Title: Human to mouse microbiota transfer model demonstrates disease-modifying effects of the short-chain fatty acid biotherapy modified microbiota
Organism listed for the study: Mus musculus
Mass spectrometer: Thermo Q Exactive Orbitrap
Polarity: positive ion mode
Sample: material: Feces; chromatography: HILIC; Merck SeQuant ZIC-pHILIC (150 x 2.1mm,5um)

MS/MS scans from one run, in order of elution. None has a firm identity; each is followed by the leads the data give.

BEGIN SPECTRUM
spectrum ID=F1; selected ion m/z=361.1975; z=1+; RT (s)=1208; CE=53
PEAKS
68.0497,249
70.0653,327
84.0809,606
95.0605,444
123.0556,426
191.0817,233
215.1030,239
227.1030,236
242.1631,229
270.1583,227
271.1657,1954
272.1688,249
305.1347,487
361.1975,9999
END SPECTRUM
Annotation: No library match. Candidate ion formulas, none certain: C16H29N2O7+ 0.61. The first would be C16H28N2O7 as [M+H]+. Under C16H29N2O7+: fragment formulas: 305.1347 C12H21N2O7+, 271.1657 C13H23N2O4+, 227.1030 C10H15N2O4+, 215.1030 C9H15N2O4+, 191.0817 C10H11N2O2+, 123.0556 C6H7N2O+, 95.0605 C5H7N2+, 84.0809 C5H10N+, 70.0653 C4H8N+, 68.0497 C4H6N+. Neutral losses: C4H8 to 305.1347.

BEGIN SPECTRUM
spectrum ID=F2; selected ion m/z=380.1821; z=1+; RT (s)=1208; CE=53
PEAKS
56.0498,449 C3H6N+
67.0545,480 C5H7+
70.0654,446 C4H8N+
84.0809,9999 C5H10N+
85.0843,481
121.0650,398
130.0866,3381 C6H12NO2+
161.0713,265
207.1500,243
215.0822,244
251.1032,1322 C12H15N2O4+
252.1712,222
336.2299,373
380.1802,4597 C18H26N3O6+ (precursor)
END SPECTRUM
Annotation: Ion formula probably C18H26N3O6+. Confidence 0.63.

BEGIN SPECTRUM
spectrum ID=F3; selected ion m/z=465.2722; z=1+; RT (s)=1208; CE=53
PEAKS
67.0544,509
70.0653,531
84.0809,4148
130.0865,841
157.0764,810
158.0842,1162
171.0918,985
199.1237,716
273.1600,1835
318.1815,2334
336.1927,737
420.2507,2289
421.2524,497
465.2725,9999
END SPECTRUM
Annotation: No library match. Candidate ion formulas, none certain: C23H37N4O6+ 0.09. Neutral losses: CH3NO to 420.2507. By mass alone: 171.0918 C11H11N2+, 157.0764 C10H9N2+, 130.0865 C6H12NO2+, 84.0809 C5H10N+, 70.0653 C4H8N+, 67.0544 C5H7+.

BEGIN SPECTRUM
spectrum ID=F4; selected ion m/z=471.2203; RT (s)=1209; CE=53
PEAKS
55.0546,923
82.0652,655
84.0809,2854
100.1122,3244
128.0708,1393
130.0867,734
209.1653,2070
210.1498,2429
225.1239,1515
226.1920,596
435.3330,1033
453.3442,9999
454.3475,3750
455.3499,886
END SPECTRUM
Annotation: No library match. Formula: undetermined. By mass alone: 130.0867 C6H12NO2+, 128.0708 C6H10NO2+, 100.1122 C6H14N+, 84.0809 C5H10N+, 82.0652 C5H8N+, 55.0546 C4H7+.

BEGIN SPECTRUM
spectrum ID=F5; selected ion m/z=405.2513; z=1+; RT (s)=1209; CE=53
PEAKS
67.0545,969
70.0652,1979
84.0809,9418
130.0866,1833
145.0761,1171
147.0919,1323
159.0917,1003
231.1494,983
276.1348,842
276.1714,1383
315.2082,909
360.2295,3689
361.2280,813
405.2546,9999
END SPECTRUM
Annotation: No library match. Formula: undetermined. Neutral losses: CH3NO to 360.2295. By mass alone: 159.0917 C10H11N2+, 147.0919 C9H11N2+, 145.0761 C9H9N2+, 130.0866 C6H12NO2+, 84.0809 C5H10N+, 70.0652 C4H8N+, 67.0545 C5H7+.

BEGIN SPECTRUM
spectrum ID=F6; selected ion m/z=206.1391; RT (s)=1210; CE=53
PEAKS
58.0654,1308 C3H8N+
60.0810,2651 C3H10N+
70.0653,797 C4H8N+
71.0129,1305 C3H3O2+
73.0650,990 C4H9O+
84.0809,2474 C5H10N+
86.0965,1057 C5H12N+
99.0442,924 C5H7O2+
102.0915,3862 C5H12NO+
129.0549,1760 C6H9O3+
133.0763,3554
134.0840,1128
147.0919,3825
206.1392,9999 C9H20NO4+ (precursor)
END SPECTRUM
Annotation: Ion formula probably C9H20NO4+. Confidence 0.83.

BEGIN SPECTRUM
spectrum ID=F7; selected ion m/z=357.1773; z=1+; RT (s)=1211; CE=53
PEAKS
68.0497,748 C4H6N+
84.0809,2571 C5H10N+
95.0605,1578 C5H7N2+
96.0685,904
109.0762,3174 C6H9N2+
126.1029,899 C6H12N3+
197.1403,1177 C9H17N4O+
209.1288,894 C11H17N2O2+
227.1396,992 C11H19N2O3+
286.1401,906 C12H20N3O5+
311.1969,2624
312.2003,725
313.1863,813
357.1770,9999 C15H25N4O6+ (precursor)
END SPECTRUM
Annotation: Ion formula probably C15H25N4O6+. Confidence 0.78.

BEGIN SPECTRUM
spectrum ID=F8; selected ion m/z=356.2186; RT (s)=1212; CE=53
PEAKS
84.0809,2837 C5H10N+
95.0605,1252 C5H7N2+
96.0684,713
109.0762,2551 C6H9N2+
126.1029,679 C6H12N3+
135.0919,878 C8H11N2+
149.1076,829 C9H13N2+
197.1403,958
209.1290,932 C11H17N2O2+
227.1394,968 C11H19N2O3+
286.1401,711 C12H20N3O5+
311.1970,3110 C16H27N2O4+
313.1873,814
356.2189,9999 C17H30N3O5+ (precursor)
END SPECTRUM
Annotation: Ion formula probably C17H30N3O5+. Confidence 0.76.

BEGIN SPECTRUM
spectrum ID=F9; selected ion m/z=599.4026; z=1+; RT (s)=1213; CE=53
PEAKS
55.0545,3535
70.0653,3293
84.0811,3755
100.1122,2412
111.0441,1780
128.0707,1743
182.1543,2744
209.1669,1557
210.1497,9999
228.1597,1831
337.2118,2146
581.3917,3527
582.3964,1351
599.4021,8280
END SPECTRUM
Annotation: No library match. Candidate ion formulas, none certain: C30H55N4O8+ 0.42. Neutral losses: H2O to 581.3917. By mass alone: 128.0707 C6H10NO2+, 111.0441 C6H7O2+, 100.1122 C6H14N+, 84.0811 C5H10N+, 70.0653 C4H8N+, 55.0545 C4H7+.

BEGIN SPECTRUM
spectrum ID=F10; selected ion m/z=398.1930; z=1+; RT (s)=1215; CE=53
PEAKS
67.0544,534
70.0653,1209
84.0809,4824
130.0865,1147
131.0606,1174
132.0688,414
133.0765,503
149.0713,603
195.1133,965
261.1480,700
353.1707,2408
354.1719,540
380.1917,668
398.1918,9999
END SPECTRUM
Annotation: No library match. Candidate ion formulas, none certain: C18H28N3O7+ 0.68. The first would be C18H27N3O7 as [M+H]+. Under C18H28N3O7+: main product ions: 353.1707 C17H25N2O6+, 195.1133 C10H15N2O2+, 149.0713 C8H9N2O+, 133.0765 C8H9N2+, 131.0606 C8H7N2+, 130.0865 C6H12NO2+, 84.0809 C5H10N+, 70.0653 C4H8N+, 67.0544 C5H7+. Neutral losses: CH3NO to 353.1707, C8H13NO5 to 195.1133.

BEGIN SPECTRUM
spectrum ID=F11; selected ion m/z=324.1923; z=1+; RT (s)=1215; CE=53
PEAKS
56.0497,508 C3H6N+
67.0544,779 C5H7+
70.0653,1252 C4H8N+
84.0809,9999 C5H10N+
121.0762,514 C7H9N2+
130.0865,2778 C6H12NO2+
135.0919,1177 C8H11N2+
178.0866,904 C10H12NO2+
192.0884,665
195.1133,2138 C10H15N2O2+
196.0974,512 C10H14NO3+
217.0978,526
279.1705,2075 C15H23N2O3+
324.1931,8398 C16H26N3O4+ (precursor)
END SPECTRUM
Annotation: Ion formula probably C16H26N3O4+. Confidence 0.61.

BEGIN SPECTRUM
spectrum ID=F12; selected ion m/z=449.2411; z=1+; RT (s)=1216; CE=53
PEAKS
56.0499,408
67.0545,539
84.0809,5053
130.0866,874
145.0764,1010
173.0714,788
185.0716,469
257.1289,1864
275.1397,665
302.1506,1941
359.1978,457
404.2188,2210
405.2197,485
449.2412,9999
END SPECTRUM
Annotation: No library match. Formula: undetermined. Neutral losses: CH3NO to 404.2188. By mass alone: 145.0764 C9H9N2+, 130.0866 C6H12NO2+, 84.0809 C5H10N+, 67.0545 C5H7+, 56.0499 C3H6N+.

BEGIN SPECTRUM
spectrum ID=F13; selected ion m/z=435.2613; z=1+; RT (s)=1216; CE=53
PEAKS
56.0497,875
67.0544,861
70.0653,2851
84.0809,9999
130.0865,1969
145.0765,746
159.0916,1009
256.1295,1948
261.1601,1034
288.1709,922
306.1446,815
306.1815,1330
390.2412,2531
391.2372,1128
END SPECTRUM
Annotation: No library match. Candidate ion formulas, none certain: C22H35N4O5+ 0.62. The first would be C22H34N4O5 as [M+H]+. Under C22H35N4O5+: assigned ions: 306.1815 C16H24N3O3+, 306.1446 C15H20N3O4+, 288.1709 C16H22N3O2+, 261.1601 C15H21N2O2+, 256.1295 C11H18N3O4+, 159.0916 C10H11N2+, 145.0765 C9H9N2+, 130.0865 C6H12NO2+, 84.0809 C5H10N+, 70.0653 C4H8N+, 67.0544 C5H7+, 56.0497 C3H6N+.

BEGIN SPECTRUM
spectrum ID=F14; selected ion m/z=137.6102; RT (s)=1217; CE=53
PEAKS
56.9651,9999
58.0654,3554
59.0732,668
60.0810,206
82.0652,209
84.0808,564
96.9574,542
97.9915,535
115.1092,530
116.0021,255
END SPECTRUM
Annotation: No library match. Formula: undetermined.

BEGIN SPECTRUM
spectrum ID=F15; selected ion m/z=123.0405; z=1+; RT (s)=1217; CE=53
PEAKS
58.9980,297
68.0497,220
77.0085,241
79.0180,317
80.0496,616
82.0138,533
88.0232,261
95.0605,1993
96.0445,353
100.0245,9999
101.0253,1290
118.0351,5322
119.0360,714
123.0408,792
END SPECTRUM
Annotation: Probably not a sample metabolite as such: magnesium adduct ion, MgC4H7N2O+. Confidence 0.89.

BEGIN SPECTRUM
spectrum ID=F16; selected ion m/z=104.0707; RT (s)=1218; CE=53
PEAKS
58.0654,2311 C3H8N+
59.0732,450
60.0810,9999 C3H10N+
61.0844,329
86.0601,296
104.0714,294 C4H10NO2+ (precursor)
END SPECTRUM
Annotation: Likely formula C4H9NO2 ([M+H]+, ion C4H10NO2+). Confidence 0.74. The spectrum may be mixed.

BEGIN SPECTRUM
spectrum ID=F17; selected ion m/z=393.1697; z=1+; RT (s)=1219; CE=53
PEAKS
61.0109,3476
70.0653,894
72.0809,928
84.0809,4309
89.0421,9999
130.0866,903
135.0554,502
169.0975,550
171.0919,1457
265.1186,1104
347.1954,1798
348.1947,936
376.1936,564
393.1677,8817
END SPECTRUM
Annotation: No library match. Candidate ion formulas, none certain: C16H29N2O7S+ 0.75. Under C16H29N2O7S+: fragments: 265.1186 C13H17N2O4+, 171.0919 C11H11N2+, 169.0975 C8H13N2O2+, 135.0554 C7H7N2O+, 130.0866 C6H12NO2+, 89.0421 C4H9S+, 84.0809 C5H10N+, 72.0809 C4H10N+, 70.0653 C4H8N+, 61.0109 C2H5S+.

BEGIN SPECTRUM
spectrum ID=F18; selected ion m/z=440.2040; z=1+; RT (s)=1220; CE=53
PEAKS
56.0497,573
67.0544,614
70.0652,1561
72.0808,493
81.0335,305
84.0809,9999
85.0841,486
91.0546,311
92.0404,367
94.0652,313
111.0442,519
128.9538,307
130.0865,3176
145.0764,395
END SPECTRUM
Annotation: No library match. Formula: undetermined. By mass alone: 130.0865 C6H12NO2+, 111.0442 C6H7O2+, 84.0809 C5H10N+, 70.0652 C4H8N+, 67.0544 C5H7+, 56.0497 C3H6N+.

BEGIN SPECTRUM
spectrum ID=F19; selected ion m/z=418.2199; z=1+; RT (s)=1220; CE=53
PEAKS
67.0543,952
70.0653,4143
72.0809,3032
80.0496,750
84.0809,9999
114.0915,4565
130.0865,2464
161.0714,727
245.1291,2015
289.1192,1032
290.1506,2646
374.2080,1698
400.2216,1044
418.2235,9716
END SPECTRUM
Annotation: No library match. Formula: undetermined. By mass alone: 130.0865 C6H12NO2+, 114.0915 C6H12NO+, 84.0809 C5H10N+, 80.0496 C5H6N+, 72.0809 C4H10N+, 70.0653 C4H8N+, 67.0543 C5H7+.

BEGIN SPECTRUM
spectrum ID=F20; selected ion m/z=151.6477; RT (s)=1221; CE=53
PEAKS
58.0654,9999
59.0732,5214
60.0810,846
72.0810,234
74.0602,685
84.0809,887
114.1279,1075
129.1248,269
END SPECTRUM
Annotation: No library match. Formula: undetermined. The spectrum may be mixed.

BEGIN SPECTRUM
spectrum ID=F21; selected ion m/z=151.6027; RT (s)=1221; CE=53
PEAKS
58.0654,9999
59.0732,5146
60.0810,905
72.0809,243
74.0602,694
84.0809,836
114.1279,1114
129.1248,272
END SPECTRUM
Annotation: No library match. Formula: undetermined. The spectrum may be mixed.

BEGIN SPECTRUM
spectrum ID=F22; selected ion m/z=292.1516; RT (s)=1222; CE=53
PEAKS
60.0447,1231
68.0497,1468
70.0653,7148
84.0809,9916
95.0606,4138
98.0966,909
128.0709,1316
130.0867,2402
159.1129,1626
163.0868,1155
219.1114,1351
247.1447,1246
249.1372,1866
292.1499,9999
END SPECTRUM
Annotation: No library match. Formula: undetermined. By mass alone: 159.1129 C7H15N2O2+, 130.0867 C6H12NO2+, 128.0709 C6H10NO2+, 98.0966 C6H12N+, 95.0606 C5H7N2+, 84.0809 C5H10N+, 70.0653 C4H8N+, 68.0497 C4H6N+, 60.0447 C2H6NO+.

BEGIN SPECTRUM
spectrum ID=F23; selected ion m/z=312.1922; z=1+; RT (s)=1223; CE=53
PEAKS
56.0498,419 C3H6N+
67.0544,591 C5H7+
70.0653,535 C4H8N+
84.0809,9999 C5H10N+
85.0842,856
130.0866,3559 C6H12NO2+
131.0903,354
147.0922,292
165.1025,487 C9H13N2O+
182.0819,266
183.1135,1236 C9H15N2O2+
223.1445,392
267.1711,309
312.1930,4148 C15H26N3O4+ (precursor)
END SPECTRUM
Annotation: Ion formula probably C15H26N3O4+. Confidence 0.63.

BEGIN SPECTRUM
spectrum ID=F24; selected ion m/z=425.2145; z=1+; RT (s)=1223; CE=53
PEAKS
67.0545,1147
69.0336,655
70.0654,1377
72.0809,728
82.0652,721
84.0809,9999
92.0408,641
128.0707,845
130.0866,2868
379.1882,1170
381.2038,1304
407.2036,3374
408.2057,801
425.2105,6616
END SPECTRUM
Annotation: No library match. Candidate ion formulas, none certain: C17H33N2O10+ 0.54. The first would be C17H32N2O10 as [M+H]+. Under C17H33N2O10+: fragments: 407.2036 C17H31N2O9+, 130.0866 C6H12NO2+, 128.0707 C6H10NO2+, 84.0809 C5H10N+, 82.0652 C5H8N+, 72.0809 C4H10N+, 70.0654 C4H8N+, 69.0336 C4H5O+, 67.0545 C5H7+. Neutral losses: H2O to 407.2036.

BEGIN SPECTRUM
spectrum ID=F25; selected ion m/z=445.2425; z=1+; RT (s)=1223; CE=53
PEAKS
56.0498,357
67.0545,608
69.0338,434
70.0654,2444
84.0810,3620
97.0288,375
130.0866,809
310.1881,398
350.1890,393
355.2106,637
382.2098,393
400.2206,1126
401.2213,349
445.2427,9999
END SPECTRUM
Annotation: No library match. Formula: undetermined. Neutral losses: CH3NO to 400.2206. By mass alone: 130.0866 C6H12NO2+, 97.0288 C5H5O2+, 84.0810 C5H10N+, 70.0654 C4H8N+, 69.0338 C4H5O+, 67.0545 C5H7+, 56.0498 C3H6N+.

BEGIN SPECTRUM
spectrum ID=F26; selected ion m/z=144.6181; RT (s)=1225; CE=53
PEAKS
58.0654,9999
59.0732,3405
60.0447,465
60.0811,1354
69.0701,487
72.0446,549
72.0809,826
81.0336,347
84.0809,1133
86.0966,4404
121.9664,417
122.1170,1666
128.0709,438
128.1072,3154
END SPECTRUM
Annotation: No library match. Formula: undetermined.

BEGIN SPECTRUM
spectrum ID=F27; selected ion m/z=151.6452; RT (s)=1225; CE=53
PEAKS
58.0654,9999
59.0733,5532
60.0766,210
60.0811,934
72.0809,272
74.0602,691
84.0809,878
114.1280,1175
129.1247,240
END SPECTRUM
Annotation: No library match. Formula: undetermined. The spectrum may be mixed.

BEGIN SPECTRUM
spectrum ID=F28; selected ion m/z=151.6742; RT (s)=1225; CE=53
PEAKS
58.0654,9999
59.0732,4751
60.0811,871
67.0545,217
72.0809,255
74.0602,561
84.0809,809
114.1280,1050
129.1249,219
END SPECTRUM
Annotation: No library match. Formula: undetermined. The spectrum may be mixed.

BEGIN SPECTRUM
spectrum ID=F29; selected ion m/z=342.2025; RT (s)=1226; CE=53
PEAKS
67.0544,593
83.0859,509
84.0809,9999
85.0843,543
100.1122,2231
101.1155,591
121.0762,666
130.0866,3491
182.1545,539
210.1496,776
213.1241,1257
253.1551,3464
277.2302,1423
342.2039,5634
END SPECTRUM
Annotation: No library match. Candidate ion formulas, none certain: C16H28N3O5+ 0.46. By mass alone: 130.0866 C6H12NO2+, 121.0762 C7H9N2+, 100.1122 C6H14N+, 84.0809 C5H10N+, 83.0859 C6H11+, 67.0544 C5H7+.
